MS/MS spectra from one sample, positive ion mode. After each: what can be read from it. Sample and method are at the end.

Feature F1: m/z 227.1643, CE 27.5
55.0551 36 "C4H7+ (C9H16O3 lost)"
57.0343 12 "C3H5O+ (C10H18O2 lost)"
67.0551 88 "C5H7+ (C8H16O3 lost)"
69.0708 30 "C5H9+ (C8H14O3 lost)"
71.0499 25 "C4H7O+ (C9H16O2 lost)"
79.0549 47 "C6H7+ (C7H16O3 lost)"
81.0706 100 "C6H9+ (C7H14O3 lost)"
83.0499 33 "C5H7O+ (C8H16O2 lost)"
83.0863 30 "C6H11+ (C7H12O3 lost)"
91.0549 25 "C7H7+ (C6H16O3 lost)"
93.0705 61 "C7H9+ (C6H14O3 lost)"
95.0862 27 "C7H11+ (C6H12O3 lost)"
97.0655 16 "C6H9O+ (C7H14O2 lost)"
97.1019 16 "C7H13+ (C6H10O3 lost)"
100.1126 51
105.0701 10 "C8H9+ (C5H14O3 lost)"
107.0860 34 "C8H11+ (C5H12O3 lost)"
111.0807 10 "C7H11O+ (C6H12O2 lost)"
117.0702 15 "C9H9+ (C4H14O3 lost)"
121.1017 16 "C9H13+ (C4H10O3 lost)"
125.0964 12 "C8H13O+ (C5H10O2 lost)"
131.0854 13 "C10H11+ (C3H12O3 lost)"
133.1014 13 "C10H13+ (C3H10O3 lost)"
135.1172 17 "C10H15+ (C3H8O3 lost)"
149.1328 51 "C11H17+ (C2H6O3 lost)"
159.1170 19 "C12H15+ (CH8O3 lost)"
177.1273 9 "C12H17O+ (CH6O2 lost)"
195.1385 9 "C12H19O2+ (CH4O lost)"
Annotation?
C13H23O3+; most likely C13H22O3 as [M+H]+. No structure assigned. Confidence 0.77.

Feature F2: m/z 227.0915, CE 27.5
55.0188 5 "C3H3O+ (C8H12O4 lost)"
65.0394 8 "C5H5+ (C6H10O5 lost)"
67.0551 5 "C5H7+ (C6H8O5 lost)"
69.0342 3
70.0438 3
73.0292 37 "C3H5O2+ (C8H10O3 lost)"
81.0706 5 "C6H9+ (C5H6O5 lost)"
82.0421 3
85.0293 5 "C4H5O2+ (C7H10O3 lost)"
91.0549 4 "C7H7+ (C4H8O5 lost)"
93.0705 5 "C7H9+ (C4H6O5 lost)"
95.0498 10 "C6H7O+ (C5H8O4 lost)"
100.1127 5
110.0368 4
121.0652 4
121.1014 5 "C9H13+ (C2H2O5 lost)"
123.0444 9 "C7H7O2+ (C4H8O3 lost)"
125.0234 4
140.0469 53 "C7H8O3+•"
142.0260 4
153.0551 4
155.0704 56 "C8H11O3+ (C3H4O2 lost)"
167.0707 7 "C9H11O3+ (C2H4O2 lost)"
167.1068 4
171.0653 4 "C8H11O4+ (C3H4O lost)"
181.0497 100 "C9H9O4+ (C2H6O lost)"
209.0810 19 "C11H13O4+ (H2O lost)"
227.0909 14 "C11H15O5+ precursor"
What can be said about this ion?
[M+H]+ of C11H14O5; best candidate, uncertain: COc1cc(C(=O)CCO)cc(OC)c1O. Class: Organooxygen compounds. Confidence 0.67.
Candidates for C11H14O5 [M+H]+, with the chance of each: 67% COc1cc(C(=O)CCO)cc(OC)c1O | 33% not listed

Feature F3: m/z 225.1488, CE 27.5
67.0551 11 "C5H7+ (C8H14O3 lost)"
69.0345 7 "C4H5O+ (C9H16O2 lost)"
79.0551 8 "C6H7+ (C7H14O3 lost)"
81.0708 10 "C6H9+ (C7H12O3 lost)"
83.0499 44 "C5H7O+ (C8H14O2 lost)"
91.0549 11 "C7H7+ (C6H14O3 lost)"
93.0705 10 "C7H9+ (C6H12O3 lost)"
95.0498 8 "C6H7O+ (C7H14O2 lost)"
95.0861 17 "C7H11+ (C6H10O3 lost)"
99.0810 22 "C6H11O+ (C7H10O2 lost)"
105.0704 11 "C8H9+ (C5H12O3 lost)"
107.0860 29 "C8H11+ (C5H10O3 lost)"
109.0653 45 "C7H9O+ (C6H12O2 lost)"
109.1017 8 "C8H13+ (C5H8O3 lost)"
111.0446 24 "C6H7O2+ (C7H14O lost)"
119.0859 11 "C9H11+ (C4H10O3 lost)"
121.1016 16 "C9H13+ (C4H8O3 lost)"
123.0808 100 "C8H11O+ (C5H10O2 lost)"
125.0966 15 "C8H13O+ (C5H8O2 lost)"
137.0961 10 "C9H13O+ (C4H8O2 lost)"
147.1170 7 "C11H15+ (C2H6O3 lost)"
149.0962 13 "C10H13O+ (C3H8O2 lost)"
151.0752 7 "C9H11O2+ (C4H10O lost)"
151.1119 18 "C10H15O+ (C3H6O2 lost)"
167.1067 10 "C10H15O2+ (C3H6O lost)"
189.1273 8 "C13H17O+ (2 H2O lost)"
207.1380 28 "C13H19O2+ (H2O lost)"
225.1483 15 "C13H21O3+ precursor"
Which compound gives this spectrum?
C13H21O3+; most likely C13H20O3 as [M+H]+. No structure assigned. Confidence 0.81.

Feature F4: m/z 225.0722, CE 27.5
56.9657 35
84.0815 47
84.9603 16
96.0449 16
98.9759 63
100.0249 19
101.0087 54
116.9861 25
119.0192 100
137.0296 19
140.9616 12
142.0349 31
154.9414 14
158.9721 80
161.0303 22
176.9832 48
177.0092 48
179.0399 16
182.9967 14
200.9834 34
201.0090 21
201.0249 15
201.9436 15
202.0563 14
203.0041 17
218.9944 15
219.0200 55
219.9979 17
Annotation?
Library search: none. No confident formula.

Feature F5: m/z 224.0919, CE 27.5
56.9656 2
70.0659 1
79.0549 3
85.0291 1
91.0549 4 "C7H7+ (C4H7NO4 lost)"
98.9762 1
103.0548 8 "C8H7+ (C3H7NO4 lost)"
105.0704 24 "C8H9+ (C3H5NO4 lost)"
107.0496 4
110.0603 2
115.0548 2
117.0576 8
119.0733 4
120.0810 2
121.0653 5 "C8H9O+ (C3H5NO3 lost)"
122.0602 1
130.0653 7 "C9H8N+ (C2H6O4 lost)"
131.0494 2
132.0810 100 "C9H10N+ (C2H4O4 lost)"
137.0598 1
149.0599 1
150.0553 2
150.0914 2
164.0707 7 "C9H10NO2+ (C2H4O2 lost)"
178.0865 97 "C10H12NO2+ (CH2O2 lost)"
206.0458 1
206.0811 1
224.0918 7 "C11H14NO4+ precursor"
Identity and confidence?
[M+H]+ of C11H13NO4; best candidate, uncertain: 2-(carboxymethylamino)-3-phenylpropanoic acid, O=C(O)CNC(Cc1ccccc1)C(=O)O. Confidence 0.51.
Candidates for C11H13NO4 [M+H]+, with the chance of each: 51% 2-(carboxymethylamino)-3-phenylpropanoic acid, O=C(O)CNC(Cc1ccccc1)C(=O)O | 49% not listed

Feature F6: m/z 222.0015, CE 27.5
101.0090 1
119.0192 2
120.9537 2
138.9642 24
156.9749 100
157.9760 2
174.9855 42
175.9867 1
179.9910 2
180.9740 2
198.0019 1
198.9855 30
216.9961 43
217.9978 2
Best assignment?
Likely inorganic or metal-containing ion. Confidence 0.80.

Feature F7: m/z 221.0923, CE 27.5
82.0294 2
94.0658 4 "C6H8N+ (C5H5NO3 lost)"
120.0808 2
130.0654 73 "C9H8N+ (C2H5NO3 lost)"
131.0688 1
132.0447 47 "C8H6NO+ (C3H7NO2 lost)"
147.0928 1
148.0756 4
156.0689 1
157.0763 40 "C10H9N2+ (CH2O2 + H2O lost)"
158.0603 87 "C10H8NO+ (CH5NO2 lost)"
175.0869 100 "C10H11N2O+ (CH2O2 lost)"
176.0706 2
176.0908 2
186.0554 2
203.0819 15 "C11H11N2O2+ (H2O lost)"
204.0656 6 "C11H10NO3+ (NH3 lost)"
221.0922 18 "C11H13N2O3+ precursor"
Best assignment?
[M+H]+ of C11H12N2O3; best candidate, uncertain: Oxindolylalanine, NC(CC1C(=O)Nc2ccccc21)C(=O)O. Confidence 0.64.
Candidates for C11H12N2O3 [M+H]+, with the chance of each: 64% Oxindolylalanine, NC(CC1C(=O)Nc2ccccc21)C(=O)O | 4% O=C(O)C1CC2c3ccccc3NOC2N1 | 4% 2-(3-amino-2-oxo-3,4-dihydro-1H-quinolin-4-yl)acetic acid, NC1C(=O)Nc2ccccc2C1CC(=O)O | 3% O=C(O)C1CC2(O)c3ccccc3NC2N1 | 25% not listed

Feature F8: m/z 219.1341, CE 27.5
56.9656 5
60.0453 100 "C2H6NO+ (C7H13NO3 lost)"
71.0135 2
72.0816 6 "C4H10N+ (C5H9NO4 lost)"
74.0609 3
75.0448 3
81.0343 2
85.0293 3
86.0971 70 "C5H12N+ (C4H7NO4 lost)"
87.0560 4
90.0556 9 "C3H8NO2+ (C6H11NO2 lost)"
91.0548 3
98.9759 9
103.0394 3
116.9863 5
119.0857 3
121.0650 4 "C8H9O+ (CH10N2O3 lost)"
121.1017 3
124.0760 2
132.1021 49 "C6H14NO2+ (C3H5NO2 lost)"
158.1178 2
159.0292 4
160.1123 25
173.1287 27 "C8H17N2O2+ (CH2O2 lost)"
201.1240 4
202.1072 4 "C9H16NO4+ (NH3 lost)"
203.1433 15
219.1322 9 "C9H19N2O4+ precursor"
Annotation?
C9H19N2O4+; most likely C9H18N2O4 as [M+H]+. No structure assigned. Class: Carboxylic acids and derivatives. Confidence 0.94.
Candidates for C9H18N2O4 [M+H]+, with the chance of each: 30% Serylleucine, CC(C)CC(NC(=O)C(N)CO)C(=O)O | 13% Ser-Ile, CCC(C)C(NC(=O)C(N)CO)C(=O)O | 57% not listed

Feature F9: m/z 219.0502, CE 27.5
55.0188 5 "C3H3O+ (C5H8O6 lost)"
61.0293 25 "C2H5O2+ (C6H6O5 lost)"
69.9086 5
71.0136 42 "C3H3O2+ (C5H8O5 lost)"
75.0449 54 "C3H7O2+ (C5H4O5 lost)"
84.9927 2
87.0447 22 "C4H7O2+ (C4H4O5 lost)"
89.0239 9 "C3H5O3+ (C5H6O4 lost)"
101.0604 1
103.0395 71 "C4H7O3+ (C4H4O4 lost)"
121.1011 1
131.0342 13 "C5H7O4+ (C3H4O3 lost)"
159.0290 100 "C6H7O5+ (C2H4O2 lost)"
160.0326 1
187.0235 9 "C7H7O6+ (CH4O lost)"
203.1429 3
219.0493 7 "C8H11O7+ precursor"
Best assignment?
C8H11O7+; most likely C8H10O7 as [M+H]+. No structure assigned. Confidence 0.75.

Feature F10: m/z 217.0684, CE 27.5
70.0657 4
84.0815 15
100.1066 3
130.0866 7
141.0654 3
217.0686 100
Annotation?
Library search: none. No confident formula. Small ions: 70.0657 C4H8N+.

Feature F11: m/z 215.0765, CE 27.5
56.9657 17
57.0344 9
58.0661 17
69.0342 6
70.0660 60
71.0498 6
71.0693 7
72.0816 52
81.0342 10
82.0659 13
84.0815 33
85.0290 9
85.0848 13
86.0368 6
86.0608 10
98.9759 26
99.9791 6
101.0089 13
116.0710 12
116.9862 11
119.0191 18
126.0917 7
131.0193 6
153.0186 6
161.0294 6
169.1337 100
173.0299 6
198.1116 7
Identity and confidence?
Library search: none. No confident formula. Small ions: 116.0710 C5H10NO2+.

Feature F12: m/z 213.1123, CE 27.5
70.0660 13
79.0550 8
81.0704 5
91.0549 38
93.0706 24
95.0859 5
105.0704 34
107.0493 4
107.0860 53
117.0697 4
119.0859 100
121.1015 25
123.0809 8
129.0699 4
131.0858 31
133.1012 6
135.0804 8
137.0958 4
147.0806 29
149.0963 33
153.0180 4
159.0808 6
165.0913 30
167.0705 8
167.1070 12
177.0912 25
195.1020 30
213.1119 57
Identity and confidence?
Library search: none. No confident formula. Mass differences fit H2O to 195.1020, 2 H2O to 177.0912, CH2O2 to 167.1070, CH2O2 + H2O to 149.0963. Small ions: 167.1070 C10H15O2+, 167.0705 C9H11O3+, 165.0913 C10H13O2+, 149.0963 C10H13O+, 135.0804 C9H11O+, 133.1012 C10H13+, 123.0809 C8H11O+, 121.1015 C9H13+, 119.0859 C9H11+, 107.0860 C8H11+, 105.0704 C8H9+.

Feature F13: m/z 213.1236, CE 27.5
56.0504 2
56.9657 3
70.0660 100 "C4H8N+ (C6H9NO3 lost)"
84.0815 50 "C5H10N+ (C5H7NO3 lost)"
85.0848 7
98.9759 1
111.0557 2
116.0710 15 "C5H10NO2+ (C5H7NO lost)"
130.0865 15 "C6H12NO2+ (C4H5NO lost)"
158.0651 1
168.0334 4
185.0841 1
186.0441 3
204.0547 2
213.1234 17 "C10H17N2O3+ precursor"
Identity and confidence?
Likely Pro-Pro, O=C(O)C1CCCN1C(=O)C1CCCN1 or a close isomer (C10H16N2O3, [M+H]+). Confidence 0.74.
Candidates for C10H16N2O3 [M+H]+, with the chance of each: 74% Pro-Pro, O=C(O)C1CCCN1C(=O)C1CCCN1 | 26% not listed

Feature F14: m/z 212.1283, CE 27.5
56.9657 9
69.0343 2
70.0660 2
73.0292 3
74.0609 4
81.0342 2
84.0815 5 "C5H10N+ (C6H8O3 lost)"
91.0549 5 "C7H7+ (C4H11NO3 lost)"
93.0705 9 "C7H9+ (C4H9NO3 lost)"
98.9759 6
103.0546 5 "C8H7+ (C3H11NO3 lost)"
110.9755 3
112.0762 5 "C6H10NO+ (C5H8O2 lost)"
116.9864 3
121.0651 100 "C8H9O+ (C3H9NO2 lost)"
128.9862 3
143.0018 4
153.0184 11
158.0666 4
161.0124 4
164.0233 3
166.0866 7 "C9H12NO2+ (C2H6O lost)"
173.0285 5
184.0970 13 "C9H14NO3+ (C2H4 lost)"
189.0073 2
194.0815 3
194.1178 16 "C11H16NO2+ (H2O lost)"
212.1267 3 "C11H18NO3+ precursor"
What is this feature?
C11H18NO3+; most likely C11H17NO3 as [M+H]+. No structure assigned. Confidence 0.80.

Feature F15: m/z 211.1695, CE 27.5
55.0551 15 "C4H7+ (C9H16O2 lost)"
57.0343 7 "C3H5O+ (C10H18O lost)"
67.0551 15 "C5H7+ (C8H16O2 lost)"
69.0342 7 "C4H5O+ (C9H18O lost)"
71.0500 100 "C4H7O+ (C9H16O lost)"
79.0551 9 "C6H7+ (C7H16O2 lost)"
81.0341 9 "C5H5O+ (C8H18O lost)"
81.0707 31 "C6H9+ (C7H14O2 lost)"
83.0500 11 "C5H7O+ (C8H16O lost)"
83.0862 7 "C6H11+ (C7H12O2 lost)"
91.0547 13 "C7H7+ (C6H16O2 lost)"
93.0704 10 "C7H9+ (C6H14O2 lost)"
95.0495 6 "C6H7O+ (C7H16O lost)"
95.0862 15 "C7H11+ (C6H12O2 lost)"
105.0704 19 "C8H9+ (C5H14O2 lost)"
107.0860 10 "C8H11+ (C5H12O2 lost)"
109.1015 15 "C8H13+ (C5H10O2 lost)"
119.0857 14
121.1015 44 "C9H13+ (C4H10O2 lost)"
123.0807 7 "C8H11O+ (C5H12O lost)"
123.1172 33 "C9H15+ (C4H8O2 lost)"
133.1014 11 "C10H13+ (C3H10O2 lost)"
147.1168 8 "C11H15+ (C2H8O2 lost)"
151.1120 11 "C10H15O+ (C3H8O lost)"
165.1272 8 "C11H17O+ (C2H6O lost)"
167.0709 37
175.1485 13 "C13H19+ (2 H2O lost)"
193.1590 33 "C13H21O+ (H2O lost)"
What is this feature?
C13H23O2+; most likely C13H22O2 as [M+H]+. No structure assigned. Confidence 0.84.

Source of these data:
Organism listed for the study: Calliandra haematocephala
MS platform: Q Exactive
Study: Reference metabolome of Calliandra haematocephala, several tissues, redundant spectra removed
